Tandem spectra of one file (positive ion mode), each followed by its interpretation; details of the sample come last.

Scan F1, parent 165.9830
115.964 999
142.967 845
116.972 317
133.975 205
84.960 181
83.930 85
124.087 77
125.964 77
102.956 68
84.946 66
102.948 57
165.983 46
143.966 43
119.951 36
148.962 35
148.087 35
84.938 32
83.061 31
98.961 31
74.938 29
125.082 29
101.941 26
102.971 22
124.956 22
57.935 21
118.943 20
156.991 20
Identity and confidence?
Reads as inorganic or metal-containing ion. Retention time: 443 s.

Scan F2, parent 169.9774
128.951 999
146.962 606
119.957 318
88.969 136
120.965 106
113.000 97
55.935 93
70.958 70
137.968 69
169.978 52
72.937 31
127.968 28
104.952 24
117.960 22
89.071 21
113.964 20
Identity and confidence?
Reads as inorganic or metal-containing ion. Retention time: 439 s.

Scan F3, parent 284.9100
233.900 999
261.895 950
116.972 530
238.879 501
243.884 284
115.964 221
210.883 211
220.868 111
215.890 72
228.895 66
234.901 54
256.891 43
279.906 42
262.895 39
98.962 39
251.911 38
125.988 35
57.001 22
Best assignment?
Reads as inorganic or metal-containing ion. Retention time: 439 s.

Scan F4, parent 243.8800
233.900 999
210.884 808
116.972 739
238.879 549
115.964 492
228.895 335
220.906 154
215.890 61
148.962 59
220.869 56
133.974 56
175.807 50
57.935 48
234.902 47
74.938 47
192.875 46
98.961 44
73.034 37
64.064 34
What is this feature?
Reads as inorganic or metal-containing ion. Retention time: 441 s.

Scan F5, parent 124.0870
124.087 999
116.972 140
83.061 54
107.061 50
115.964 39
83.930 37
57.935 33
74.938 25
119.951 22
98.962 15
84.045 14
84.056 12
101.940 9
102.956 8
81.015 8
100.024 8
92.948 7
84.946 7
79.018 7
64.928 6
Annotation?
Composition C6H10N3+; not identified further. Retention time: 444 s.

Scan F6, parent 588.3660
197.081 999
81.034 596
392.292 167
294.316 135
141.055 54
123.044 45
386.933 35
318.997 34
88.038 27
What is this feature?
Tentative composition C30H55NO8P+. Another ion of the same compound would help confirm this. Retention time: 434 s.
Fragment ions: m/z 392.292 C20H43NO4P+; m/z 294.316 C20H40N+; m/z 197.081 C10H13O4+; m/z 141.055 C7H9O3+; m/z 123.044 C7H7O2+; m/z 81.034 C5H5O+

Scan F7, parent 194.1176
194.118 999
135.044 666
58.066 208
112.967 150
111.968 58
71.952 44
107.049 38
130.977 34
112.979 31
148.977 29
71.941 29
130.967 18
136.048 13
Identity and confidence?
[M]+ of C11H16NO2; best candidate, uncertain: (4-carboxyphenyl)methyl-trimethylazanium, C[N+](C)(C)Cc1ccc(C(=O)O)cc1. Retention time: 433 s.
Ranked candidates for C11H16NO2 [M]+: (4-carboxyphenyl)methyl-trimethylazanium, C[N+](C)(C)Cc1ccc(C(=O)O)cc1, p=0.53; something else, p=0.47
Fragment ions: m/z 194.118 precursor; m/z 135.044 C8H7O2+ (C3H9N lost); m/z 107.049 C7H7O+ (C4H9NO lost); m/z 58.066 C3H8N+

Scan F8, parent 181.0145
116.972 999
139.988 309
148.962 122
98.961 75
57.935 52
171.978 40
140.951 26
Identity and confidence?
Reads as inorganic or metal-containing ion. Retention time: 444 s.

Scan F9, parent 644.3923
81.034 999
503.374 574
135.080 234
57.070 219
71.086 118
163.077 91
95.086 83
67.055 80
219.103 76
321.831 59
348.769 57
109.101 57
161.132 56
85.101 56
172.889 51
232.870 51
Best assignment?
Tentative composition C33H59NO9P+. A better scan would help confirm this. Retention time: 437 s.
Fragment ions: m/z 503.374 C31H51O5+; m/z 135.080 C9H11O+; m/z 109.101 C8H13+; m/z 95.086 C7H11+; m/z 85.101 C6H13+; m/z 81.034 C5H5O+; m/z 71.086 C5H11+; m/z 67.055 C5H7+; m/z 57.070 C4H9+

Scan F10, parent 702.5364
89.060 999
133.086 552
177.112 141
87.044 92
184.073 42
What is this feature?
Tentative composition C35H76NO12+. Retention time: 437 s.
Ranked candidates for C35H72O12 [M+NH4]+: CCCCCCCCCCCCCOCCOCCOCCOCCOCCOCCOCCOCCOCCOCCOCCO, p=0.41; something else, p=0.59
Fragment ions: m/z 177.112 C8H17O4+; m/z 133.086 C6H13O3+; m/z 89.060 C4H9O2+; m/z 87.044 C4H7O2+

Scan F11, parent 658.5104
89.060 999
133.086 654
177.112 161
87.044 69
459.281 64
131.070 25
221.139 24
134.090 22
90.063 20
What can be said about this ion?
Ion C33H72NO11+, likely [M+NH4]+ of C33H68O11; structure open. Likely class: Organooxygen compounds. Retention time: 438 s.
Ranked candidates for C33H68O11 [M+NH4]+: C13-Alcohol-10-ethoxylate, CCCCCCCCCCCCCOCCOCCOCCOCCOCCOCCOCCOCCOCCOCCO, p=0.23; CCCCCCCCCCCC(C)OCCOCCOCCOCCOCCOCCOCCOCCOCCOCCO, p=0.20; CC(C)CCCCCCCCCCOCCOCCOCCOCCOCCOCCOCCOCCOCCOCCO, p=0.05; something else, p=0.52
Fragment ions: m/z 459.281 C20H43O11+; m/z 177.112 C8H17O4+; m/z 133.086 C6H13O3+; m/z 89.060 C4H9O2+; m/z 87.044 C4H7O2+

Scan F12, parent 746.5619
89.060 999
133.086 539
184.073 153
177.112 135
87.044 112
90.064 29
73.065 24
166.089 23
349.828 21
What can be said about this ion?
Tentative composition C37H80NO13+. Retention time: 435 s.
Ranked candidates for C37H76O13 [M+NH4]+: CCCCCCCCCCCCCOCCOCCOCCOCCOCCOCCOCCOCCOCCOCCOCCOCCO, p=0.16; CCCCCCCCCCCC(C)OCCOCCOCCOCCOCCOCCOCCOCCOCCOCCOCCOCCO (in silico), p=0.06; something else, p=0.78
Fragment ions: m/z 184.073 C9H12O4+•; m/z 177.112 C8H17O4+; m/z 133.086 C6H13O3+; m/z 89.060 C4H9O2+; m/z 87.044 C4H7O2+

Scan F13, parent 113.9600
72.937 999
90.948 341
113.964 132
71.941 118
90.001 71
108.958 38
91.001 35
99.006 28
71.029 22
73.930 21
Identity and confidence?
Reads as inorganic or metal-containing ion. Retention time: 440 s.

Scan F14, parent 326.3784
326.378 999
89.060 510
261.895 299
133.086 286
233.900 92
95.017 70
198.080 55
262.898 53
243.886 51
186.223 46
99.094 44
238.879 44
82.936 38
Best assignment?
Tentative composition C22H48N+. A better scan would help confirm this. Some main peaks are unassigned, so the spectrum may be mixed. Retention time: 441 s.

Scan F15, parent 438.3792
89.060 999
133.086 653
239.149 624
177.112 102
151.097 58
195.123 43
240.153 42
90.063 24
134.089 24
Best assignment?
Ion C23H52NO6+, likely [M+NH4]+ of C23H48O6; structure open. Likely class: Organooxygen compounds. Retention time: 445 s.
Ranked candidates for C23H48O6 [M+NH4]+: 2-[2-[2-[2-(2-tridecoxyethoxy)ethoxy]ethoxy]ethoxy]ethanol, CCCCCCCCCCCCCOCCOCCOCCOCCOCCO, p=0.20; CCCCCCCCCCCC(C)OCCOCCOCCOCCOCCO (in silico), p=0.11; something else, p=0.69
Fragment ions: m/z 239.149 C10H23O6+; m/z 195.123 C8H19O5+; m/z 151.097 C6H15O4+

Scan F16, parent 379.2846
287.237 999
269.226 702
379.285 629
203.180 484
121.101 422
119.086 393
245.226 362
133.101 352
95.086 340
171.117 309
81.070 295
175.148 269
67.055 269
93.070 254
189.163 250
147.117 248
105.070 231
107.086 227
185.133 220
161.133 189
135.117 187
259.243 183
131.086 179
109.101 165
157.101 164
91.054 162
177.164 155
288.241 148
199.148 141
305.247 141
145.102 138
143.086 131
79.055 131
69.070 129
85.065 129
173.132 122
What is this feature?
Ion C23H39O4+, likely [M+H]+ of C23H38O4; structure open. Retention time: 439 s.
Fragment ions: m/z 379.285 precursor; m/z 305.247 C20H33O2+ (C3H6O2 lost); m/z 287.237 C20H31O+ (C3H8O3 lost); m/z 269.226 C20H29+; m/z 259.243 C19H31+; m/z 245.226 C18H29+; m/z 203.180 C15H23+; m/z 199.148 C15H19+; m/z 189.163 C14H21+; m/z 185.133 C14H17+; m/z 177.164 C13H21+; m/z 175.148 C13H19+; m/z 173.132 C13H17+; m/z 171.117 C13H15+; m/z 161.133 C12H17+; m/z 157.101 C12H13+; m/z 147.117 C11H15+; m/z 145.102 C11H13+; m/z 143.086 C11H11+; m/z 135.117 C10H15+; m/z 133.101 C10H13+; m/z 131.086 C10H11+; m/z 121.101 C9H13+; m/z 119.086 C9H11+; m/z 109.101 C8H13+; m/z 107.086 C8H11+; m/z 105.070 C8H9+; m/z 95.086 C7H11+; m/z 93.070 C7H9+; m/z 91.054 C7H7+; m/z 85.065 C5H9O+; m/z 81.070 C6H9+; m/z 79.055 C6H7+; m/z 69.070 C5H9+; m/z 67.055 C5H7+

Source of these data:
Sample origin: Mus musculus
Acquired on: Q Exactive
Preparation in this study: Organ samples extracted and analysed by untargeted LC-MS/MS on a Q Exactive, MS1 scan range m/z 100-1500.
Sex: female
Project: ABX 3D Mouse Plates 22-28
Repository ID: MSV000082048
